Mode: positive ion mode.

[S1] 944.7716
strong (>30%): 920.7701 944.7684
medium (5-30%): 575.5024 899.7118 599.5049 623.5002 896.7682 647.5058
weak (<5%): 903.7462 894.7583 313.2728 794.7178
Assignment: Losses from the precursor: C2H7N to 899.7118. Assigned ions: 899.7118 C59H95O6+, 575.5024 C37H67O4+. The ion is C61H102NO6+. Elutes at 604 s.

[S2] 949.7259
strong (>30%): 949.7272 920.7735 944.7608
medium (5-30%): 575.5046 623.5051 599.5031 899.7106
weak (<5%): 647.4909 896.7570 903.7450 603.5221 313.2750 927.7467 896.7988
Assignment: The ion is C61H98NaO6+. This ion alone may not settle the call. Much of the strong signal is not assigned to this ion. Elutes at 604 s.

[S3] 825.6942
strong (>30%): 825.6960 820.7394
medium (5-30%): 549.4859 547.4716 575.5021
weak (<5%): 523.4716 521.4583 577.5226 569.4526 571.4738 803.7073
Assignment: Best ion formula, uncertain: C51H94NaO6+. Elutes at 606 s.

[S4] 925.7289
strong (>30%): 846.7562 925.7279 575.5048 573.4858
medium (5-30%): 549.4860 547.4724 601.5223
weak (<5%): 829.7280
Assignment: Best ion formula, uncertain: C59H98NaO6+. This ion alone may not settle the call. Elutes at 607 s.

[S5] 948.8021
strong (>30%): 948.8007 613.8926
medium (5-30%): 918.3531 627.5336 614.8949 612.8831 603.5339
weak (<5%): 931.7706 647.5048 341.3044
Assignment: Fragments: 627.5336 C41H71O4+, 603.5339 C39H71O4+. Best ion formula, uncertain: C61H106NO6+. Much of the strong signal is not assigned to this ion. Elutes at 620 s.

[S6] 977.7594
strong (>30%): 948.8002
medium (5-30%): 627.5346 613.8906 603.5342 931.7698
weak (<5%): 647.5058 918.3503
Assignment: The ion is C63H102NaO6+. This ion alone may not settle the call. Much of the strong signal is not assigned to this ion. Elutes at 620 s.

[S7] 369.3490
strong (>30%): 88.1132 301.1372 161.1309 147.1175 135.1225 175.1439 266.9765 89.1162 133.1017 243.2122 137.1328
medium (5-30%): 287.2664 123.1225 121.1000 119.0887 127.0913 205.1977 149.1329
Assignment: Best ion formula, uncertain: C27H45+. This scan alone may not settle the call. Elutes at 636 s.

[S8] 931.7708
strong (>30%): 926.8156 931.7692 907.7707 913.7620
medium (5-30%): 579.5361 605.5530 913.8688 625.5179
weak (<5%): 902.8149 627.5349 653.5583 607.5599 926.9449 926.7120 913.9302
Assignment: Losses from the precursor: H2O to 913.7620. Best ion formula, uncertain: C59H104NaO6+. This ion alone may not settle the call. Elutes at 638 s.

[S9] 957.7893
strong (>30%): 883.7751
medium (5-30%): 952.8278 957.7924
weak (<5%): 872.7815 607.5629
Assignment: Best ion formula, uncertain: C61H106NaO6+. Elutes at 646 s.

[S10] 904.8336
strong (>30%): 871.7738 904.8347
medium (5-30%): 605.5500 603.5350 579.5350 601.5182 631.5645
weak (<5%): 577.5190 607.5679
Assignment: Assigned ions: 631.5645 C41H75O4+, 605.5500 C39H73O4+, 603.5350 C39H71O4+, 579.5350 C37H71O4+. Best ion formula, uncertain: C57H110NO6+. Much of the strong signal is not assigned to this ion. Elutes at 648 s.

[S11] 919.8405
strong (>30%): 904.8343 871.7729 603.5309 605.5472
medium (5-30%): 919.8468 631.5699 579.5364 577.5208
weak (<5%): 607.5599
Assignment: Best ion formula, uncertain: C57H111N2O6+. This ion alone may not settle the call. Elutes at 648 s.

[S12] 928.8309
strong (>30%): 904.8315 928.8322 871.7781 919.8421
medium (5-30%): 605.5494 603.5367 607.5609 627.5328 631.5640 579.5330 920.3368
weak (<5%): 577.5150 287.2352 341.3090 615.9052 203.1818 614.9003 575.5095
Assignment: Assigned ions: 631.5640 C41H75O4+, 627.5328 C41H71O4+, 605.5494 C39H73O4+, 603.5367 C39H71O4+. The ion is C59H110NO6+. Elutes at 648 s.

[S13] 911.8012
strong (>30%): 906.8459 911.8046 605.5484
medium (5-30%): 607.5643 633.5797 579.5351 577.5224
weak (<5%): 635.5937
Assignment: The ion is C57H108NaO6+. This ion alone may not settle the call. Elutes at 661 s.

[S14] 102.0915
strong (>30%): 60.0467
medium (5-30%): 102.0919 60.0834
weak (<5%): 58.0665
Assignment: Best ion formula, uncertain: C5H12NO+. Much of the strong signal is not assigned to this ion. Elutes at 787 s.

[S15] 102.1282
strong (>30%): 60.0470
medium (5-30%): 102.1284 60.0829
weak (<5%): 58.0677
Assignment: Best ion formula, uncertain: C6H16N+. Much of the strong signal is not assigned to this ion. Elutes at 798 s.

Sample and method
Organism or sample type: Mus musculus
Time: 1 year old
Material: retinal tissue
Genotype: Abca1/Abcg1 double knockout, rod specific
Project: Metabolomics Workbench ST000682 - GNPS - Retinal tissue knockout to study efflux of cholesterol (AGCA1/G1 double KO - TY and LysM cre) - part II
Tags: Metabolomics Workbench, ST000682, MS analysis
